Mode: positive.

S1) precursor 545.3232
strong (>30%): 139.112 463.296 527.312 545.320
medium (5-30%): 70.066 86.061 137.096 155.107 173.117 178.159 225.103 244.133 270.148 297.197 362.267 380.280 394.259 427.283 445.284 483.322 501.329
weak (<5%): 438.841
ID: Best ion formula, uncertain: C30H45N2O7+. Observed at 5.8 min.
Peak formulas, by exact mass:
545.320 C30H45N2O7+ (precursor)
527.312 C30H43N2O6+ (H2O lost)
483.322 C29H43N2O4+ (CH2O3 lost)
463.296 C29H39N2O3+ (CH6O4 lost)
445.284 C29H37N2O2+
427.283 C27H39O4+
394.259 C22H36NO5+
380.280 C22H38NO4+
297.197 C19H25N2O+
270.148 C17H20NO2+
244.133 C15H18NO2+
225.103 C14H13N2O+
178.159 C12H20N+
173.117 C9H17O3+
155.107 C9H15O2+
139.112 C9H15O+
137.096 C9H13O+
86.061 C4H8NO+
70.066 C4H8N+

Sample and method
Organism: Indigofera suffruticosa
Instrument: Orbitrap Fusion
Sample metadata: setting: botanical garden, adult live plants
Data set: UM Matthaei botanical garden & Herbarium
